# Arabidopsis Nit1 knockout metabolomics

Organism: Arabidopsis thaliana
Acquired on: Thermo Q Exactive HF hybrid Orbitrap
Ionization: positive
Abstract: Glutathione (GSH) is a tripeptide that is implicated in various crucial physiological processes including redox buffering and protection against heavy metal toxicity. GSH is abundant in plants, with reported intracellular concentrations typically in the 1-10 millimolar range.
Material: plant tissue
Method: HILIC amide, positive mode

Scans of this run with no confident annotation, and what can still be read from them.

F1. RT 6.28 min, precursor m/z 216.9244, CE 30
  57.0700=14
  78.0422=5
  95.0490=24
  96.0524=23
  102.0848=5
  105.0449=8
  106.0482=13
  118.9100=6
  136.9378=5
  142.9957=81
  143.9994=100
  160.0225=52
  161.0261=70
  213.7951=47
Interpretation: No formula scored well. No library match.

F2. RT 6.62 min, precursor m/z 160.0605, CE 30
  69.0700=5 <C5H9+ (loss of CHNO4)>
  86.0601=16 <C4H8NO+ (loss of C2H2O3)>
  95.0492=14
  96.0808=16
  105.0448=6
  114.0550=100 <C5H8NO2+ (loss of CH2O2)>
  114.0914=37
  142.0498=5 <C6H8NO3+ (loss of H2O)>
  142.9959=10
  160.0607=73 <C6H10NO4+ precursor>
Interpretation: C6H10NO4+; most likely C6H9NO4 as [M+H]+. No structure assigned. (p = 0.86) The spectrum may be mixed.
Possible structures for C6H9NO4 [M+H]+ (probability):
N-methyl-2-oxoglutaramic acid, CNC(=O)CCC(=O)C(=O)O (13%)
none of these (87%)

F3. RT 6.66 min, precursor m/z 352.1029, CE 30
  85.0285=45 <C4H5O2+>
  105.0184=57 <C3H5O4+>
  127.0391=49 <C6H7O3+>
  145.0497=23 <C6H9O4+>
  177.0548=52 <C10H9O3+>
  190.0501=27 <C10H8NO3+>
  205.0497=49 <C11H9O4+>
  222.0763=62 <C11H12NO4+>
  231.0504=18 <C9H11O7+>
  260.0919=52 <C14H14NO4+ (loss of C2H4O4)>
  288.0865=22 <C15H14NO5+ (loss of CH2O2 + H2O)>
  306.0975=61 <C15H16NO6+ (loss of CH2O2)>
  334.0923=100 <C16H16NO7+ (loss of H2O)>
  352.1027=23 <C16H18NO8+ precursor>
Interpretation: C16H18NO8+; most likely C16H17NO8 as [M+H]+. No structure assigned. (p = 0.82) The spectrum may be mixed.

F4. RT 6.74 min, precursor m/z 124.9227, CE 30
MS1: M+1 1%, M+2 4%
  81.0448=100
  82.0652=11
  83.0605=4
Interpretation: No formula scored well. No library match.

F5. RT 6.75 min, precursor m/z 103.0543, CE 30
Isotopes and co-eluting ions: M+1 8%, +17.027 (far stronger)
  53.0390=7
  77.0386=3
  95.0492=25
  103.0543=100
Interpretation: Composition C8H7+; not identified further. May be an in-source fragment.

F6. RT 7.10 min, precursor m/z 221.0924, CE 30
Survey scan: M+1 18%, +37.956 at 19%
  130.0653=11 <C9H8N+ (loss of C2H5NO3)>
  132.0444=4 <C8H6NO+ (loss of C3H7NO2)>
  157.0758=6 <C10H9N2+ (loss of CH2O2 + H2O)>
  158.0602=21 <C10H8NO+ (loss of CH5NO2)>
  175.0868=100 <C10H11N2O+ (loss of CH2O2)>
  204.0661=4 <C11H10NO3+ (loss of NH3)>
  221.0923=39 <C11H13N2O3+ precursor>
Interpretation: [M+H]+ of C11H12N2O3; best candidate, uncertain: Oxindolylalanine, NC(CC1C(=O)Nc2ccccc21)C(=O)O. (p = 0.64).
Possible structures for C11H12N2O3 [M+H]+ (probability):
Oxindolylalanine, NC(CC1C(=O)Nc2ccccc21)C(=O)O (64%)
O=C(O)C1CC2c3ccccc3NOC2N1 (4%)
2-(3-amino-2-oxo-3,4-dihydro-1H-quinolin-4-yl)acetic acid, NC1C(=O)Nc2ccccc2C1CC(=O)O (4%)
O=C(O)C1CC2(O)c3ccccc3NC2N1 (3%)
none of these (25%)

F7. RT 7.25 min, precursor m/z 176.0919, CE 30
  70.0653=26 <C4H8N+>
  71.0493=13 <C4H7O+>
  88.0758=17 <C4H10NO+ (loss of C3H4O3)>
  130.0864=47 <C6H12NO2+ (loss of CH2O2)>
  132.0211=100
  134.0812=15 <C5H12NO3+ (loss of C2H2O)>
  176.0920=7 <C7H14NO4+ precursor>
Interpretation: Composition C7H14NO4+; not identified further. (p = 0.97) The spectrum may be mixed.

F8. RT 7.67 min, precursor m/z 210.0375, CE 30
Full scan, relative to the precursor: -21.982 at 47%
  69.0336=5 <C4H5O+>
  85.0284=11 <C4H5O2+>
  86.0601=9 <C4H8NO+>
  95.0489=12 <C6H7O+>
  97.0286=20 <C5H5O2+>
  106.0266=17 <C4H5NNaO+>
  141.0003=25
  150.0541=5
  157.0497=32 <C7H9O4+ (loss of NNaO)>
  166.0477=54 <C6H9NNaO3+ (loss of CO2)>
  175.0610=9
  182.0813=16
  193.0704=12
  210.0381=100 <C7H9NNaO5+ precursor>
Interpretation: C7H9NNaO5+; most likely C7H9NO5 as [M+Na]+. No structure assigned. This scan alone may not settle the call. (p = 0.91)

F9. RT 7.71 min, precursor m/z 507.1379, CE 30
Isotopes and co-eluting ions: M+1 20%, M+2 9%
  217.0887=1
  311.0305=1
  312.0348=2 <C12H10NO9+>
  373.1162=12 <C17H22KN2O5+>
  391.1263=7 <C17H24KN2O6+>
  490.1092=1
  507.1373=100 <C21H28KN2O10+ precursor>
Interpretation: C21H28KN2O10+; most likely C21H28N2O10 as [M+K]+. No structure assigned. Another ion of the same compound would help confirm this. (p = 0.75)

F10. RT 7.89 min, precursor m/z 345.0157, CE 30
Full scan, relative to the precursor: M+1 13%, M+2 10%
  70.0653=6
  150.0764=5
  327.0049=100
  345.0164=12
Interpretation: Precursor loses H2O to 327.0049. Candidate ion formulas, none certain: C8H14N2O9PS+ (score 0.84, explains 89%). Top candidate: [M+H]+ of C8H13N2O9PS. Assuming C8H14N2O9PS+: fragments: 327.0049 C8H12N2O8PS+, 150.0764 C5H12NO4+, 70.0653 C4H8N+. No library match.

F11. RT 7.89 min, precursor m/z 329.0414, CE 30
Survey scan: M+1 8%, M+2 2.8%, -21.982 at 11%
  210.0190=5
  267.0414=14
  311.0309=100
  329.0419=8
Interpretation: Precursor loses H2O to 311.0309. Candidate ion formulas, none certain: C13H11ClN4NaO3+ (score 0.24, explains 100%). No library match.

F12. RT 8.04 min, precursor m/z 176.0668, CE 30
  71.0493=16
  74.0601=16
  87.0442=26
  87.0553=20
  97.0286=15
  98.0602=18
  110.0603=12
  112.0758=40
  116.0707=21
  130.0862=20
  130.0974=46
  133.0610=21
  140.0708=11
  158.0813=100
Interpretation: Ion formula probably C5H10N3O4+. The call may need more than this one scan. The spectrum may be mixed.

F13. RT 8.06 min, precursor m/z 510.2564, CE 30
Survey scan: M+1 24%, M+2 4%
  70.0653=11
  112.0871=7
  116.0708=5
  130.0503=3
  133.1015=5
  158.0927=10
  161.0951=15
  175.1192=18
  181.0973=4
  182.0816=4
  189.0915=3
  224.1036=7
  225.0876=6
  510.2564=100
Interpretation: Fragments with one fitting formula: 158.0927 C6H12N3O2+, 133.1015 C10H13+, 130.0503 C5H8NO3+, 116.0708 C5H10NO2+, 112.0871 C5H10N3+, 70.0653 C4H8N+. Candidate ion formulas, none certain: C23H36N5O8+ (score 0.48, explains 100%). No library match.

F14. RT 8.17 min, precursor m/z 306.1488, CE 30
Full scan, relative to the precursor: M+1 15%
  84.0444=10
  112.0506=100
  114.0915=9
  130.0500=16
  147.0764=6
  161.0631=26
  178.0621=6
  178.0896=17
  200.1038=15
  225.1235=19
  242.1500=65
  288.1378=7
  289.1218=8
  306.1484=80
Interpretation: [M+H]+ of C11H20N4O6; best candidate, uncertain: Nopaline, N=C(N)NCCCC(NC(CCC(=O)O)C(=O)O)C(=O)O. The selected precursor is its M+1 isotope peak. (p = 0.55)

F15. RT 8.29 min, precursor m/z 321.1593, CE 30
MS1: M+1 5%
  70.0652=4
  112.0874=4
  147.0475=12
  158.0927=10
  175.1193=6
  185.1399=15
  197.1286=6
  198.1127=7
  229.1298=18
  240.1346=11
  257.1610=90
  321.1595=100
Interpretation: Candidate ion formulas, none certain: C12H25N4O4S+ (score 0.78, explains 100%). Top candidate: [M+H]+ of C12H24N4O4S. Assuming C12H25N4O4S+: fragments: 257.1610 C11H21N4O3+, 240.1346 C11H18N3O3+, 229.1298 C9H17N4O3+, 198.1127 C10H16NO3+, 197.1286 C10H17N2O2+, 185.1399 C8H17N4O+, 175.1193 C6H15N4O2+, 158.0927 C6H12N3O2+, 147.0475 C6H11O2S+, 112.0874 C5H10N3+, 70.0652 C4H8N+. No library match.

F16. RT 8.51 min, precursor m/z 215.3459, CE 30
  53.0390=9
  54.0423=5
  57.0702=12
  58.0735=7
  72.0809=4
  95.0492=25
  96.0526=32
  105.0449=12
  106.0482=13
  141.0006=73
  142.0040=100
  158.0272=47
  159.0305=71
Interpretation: No formula scored well. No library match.

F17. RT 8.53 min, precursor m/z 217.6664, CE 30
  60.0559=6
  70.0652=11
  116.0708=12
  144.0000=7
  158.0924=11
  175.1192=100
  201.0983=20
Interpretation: No formula scored well. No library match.

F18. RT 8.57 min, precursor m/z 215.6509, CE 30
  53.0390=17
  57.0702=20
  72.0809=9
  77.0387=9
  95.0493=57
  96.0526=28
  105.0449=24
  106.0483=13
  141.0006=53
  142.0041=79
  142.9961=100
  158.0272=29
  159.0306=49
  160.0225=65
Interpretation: No formula scored well. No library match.

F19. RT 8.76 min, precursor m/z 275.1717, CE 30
  60.0559=18
  70.0653=15 <C4H8N+>
  72.0809=11 <C4H10N+>
  101.0598=12 <C5H9O2+>
  114.1027=25 <C5H12N3+>
  130.0975=15 <C5H12N3O+>
  131.1292=25 <C5H15N4+>
  158.0927=8 <C6H12N3O2+>
  170.1177=17 <C9H16NO2+>
  172.1332=13 <C9H18NO2+>
  175.1192=9 <C6H15N4O2+>
  216.1232=12 <C10H18NO4+ (loss of CH5N3)>
  231.1821=8 <C10H23N4O2+ (loss of CO2)>
  275.1714=100 <C11H23N4O4+ precursor>
Interpretation: Tentatively CC(C)C(NC(CCCNC(=N)N)C(=O)O)C(=O)O or a related isomer (C11H22N4O4, [M+H]+). (p = 0.51).
Possible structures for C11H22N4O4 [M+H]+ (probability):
CC(C)C(NC(CCCNC(=N)N)C(=O)O)C(=O)O (32%)
none of these (68%)

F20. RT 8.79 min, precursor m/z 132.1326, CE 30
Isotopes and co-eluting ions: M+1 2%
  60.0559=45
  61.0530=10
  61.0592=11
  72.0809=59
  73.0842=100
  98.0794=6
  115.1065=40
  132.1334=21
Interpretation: Composition C5H15N4+; not identified further. The selected precursor is its M+1 isotope peak.

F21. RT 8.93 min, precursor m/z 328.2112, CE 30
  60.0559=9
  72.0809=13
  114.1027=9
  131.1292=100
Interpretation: Fragments with one fitting formula: 131.1292 C5H15N4+, 114.1027 C5H12N3+, 72.0809 C4H10N+. No formula scored well. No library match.

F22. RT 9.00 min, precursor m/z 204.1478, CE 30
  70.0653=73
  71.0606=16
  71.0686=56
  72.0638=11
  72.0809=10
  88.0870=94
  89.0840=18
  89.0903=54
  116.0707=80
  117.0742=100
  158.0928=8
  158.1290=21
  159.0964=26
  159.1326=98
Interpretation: Fragments with one fitting formula: 158.0928 C6H12N3O2+, 88.0870 C3H10N3+, 72.0809 C4H10N+, 71.0606 C3H7N2+, 70.0653 C4H8N+. No formula scored well. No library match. The spectrum may be mixed.

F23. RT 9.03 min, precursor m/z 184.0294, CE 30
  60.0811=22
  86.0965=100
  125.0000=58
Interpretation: Fragments with one fitting formula: 60.0811 C3H10N+. No formula scored well. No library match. The spectrum may be mixed.

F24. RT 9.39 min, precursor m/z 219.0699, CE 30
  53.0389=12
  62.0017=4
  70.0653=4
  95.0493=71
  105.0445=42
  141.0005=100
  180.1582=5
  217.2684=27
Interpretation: Fragments with one fitting formula: 105.0445 C6H5N2+, 95.0493 C6H7O+, 53.0389 C4H5+. No formula scored well. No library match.

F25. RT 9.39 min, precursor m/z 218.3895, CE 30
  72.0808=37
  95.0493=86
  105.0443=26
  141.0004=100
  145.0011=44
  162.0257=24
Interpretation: No formula scored well. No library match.

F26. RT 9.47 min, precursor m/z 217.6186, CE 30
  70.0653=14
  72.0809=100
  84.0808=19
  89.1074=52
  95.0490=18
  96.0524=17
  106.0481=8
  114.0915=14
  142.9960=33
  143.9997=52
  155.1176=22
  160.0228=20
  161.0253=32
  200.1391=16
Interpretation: No formula scored well. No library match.

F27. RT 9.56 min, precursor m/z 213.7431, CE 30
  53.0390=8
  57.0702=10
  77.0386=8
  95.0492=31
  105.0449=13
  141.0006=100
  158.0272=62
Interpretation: No formula scored well. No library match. The spectrum may be mixed.

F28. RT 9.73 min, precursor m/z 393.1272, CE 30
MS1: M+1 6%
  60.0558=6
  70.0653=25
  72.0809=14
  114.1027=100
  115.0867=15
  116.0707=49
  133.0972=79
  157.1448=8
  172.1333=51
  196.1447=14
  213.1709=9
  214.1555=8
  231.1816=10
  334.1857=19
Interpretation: Fragments with one fitting formula: 172.1333 C9H18NO2+, 157.1448 C7H17N4+, 133.0972 C5H13N2O2+, 116.0707 C5H10NO2+, 115.0867 C5H11N2O+, 114.1027 C5H12N3+, 72.0809 C4H10N+, 70.0653 C4H8N+. No formula scored well. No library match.

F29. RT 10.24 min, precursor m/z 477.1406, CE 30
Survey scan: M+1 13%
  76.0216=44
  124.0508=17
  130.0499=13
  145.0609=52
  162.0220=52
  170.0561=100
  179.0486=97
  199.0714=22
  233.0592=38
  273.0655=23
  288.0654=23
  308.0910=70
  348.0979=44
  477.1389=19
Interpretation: Precursor loses C5H7NO3 to 348.0979. Candidate ion formulas, none certain: C16H25N6O9S+ (score 0.73, explains 100%). Top candidate: [M+H]+ of C16H24N6O9S. Assuming C16H25N6O9S+: assigned ions: 348.0979 C11H18N5O6S+, 308.0910 C10H18N3O6S+, 288.0654 C10H14N3O5S+, 273.0655 C9H13N4O4S+, 199.0714 C8H11N2O4+, 170.0561 C6H8N3O3+, 162.0220 C5H8NO3S+, 145.0609 C5H9N2O3+, 130.0499 C5H8NO3+, 124.0508 C5H6N3O+, 76.0216 C2H6NS+. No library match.

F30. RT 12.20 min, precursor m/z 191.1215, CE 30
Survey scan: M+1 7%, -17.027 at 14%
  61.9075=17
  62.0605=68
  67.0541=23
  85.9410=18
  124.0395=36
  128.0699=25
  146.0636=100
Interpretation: Precursor loses C2H7N to 146.0636. Fragments with one fitting formula: 62.0605 C2H8NO+. No formula scored well. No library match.

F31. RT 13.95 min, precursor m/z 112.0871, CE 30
  68.0496=4 <C4H6N+ (loss of CH4N2)>
  70.0652=41 <C4H8N+ (loss of CH2N2)>
  80.8925=3
  95.0241=3
  95.0604=31 <C5H7N2+ (loss of NH3)>
  96.0443=24
  112.0870=100 <C5H10N3+ precursor>
Interpretation: C5H10N3+; most likely C5H9N3 as [M+H]+. No structure assigned. (p = 0.73).
Possible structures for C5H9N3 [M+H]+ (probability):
2,5-dihydropyrrole-1-carboximidamide, N=C(N)N1CC=CC1 (29%)
5-imino-3,4-dihydro-2H-pyridin-6-amine, N=C1CCCN=C1N (6%)
none of these (65%)
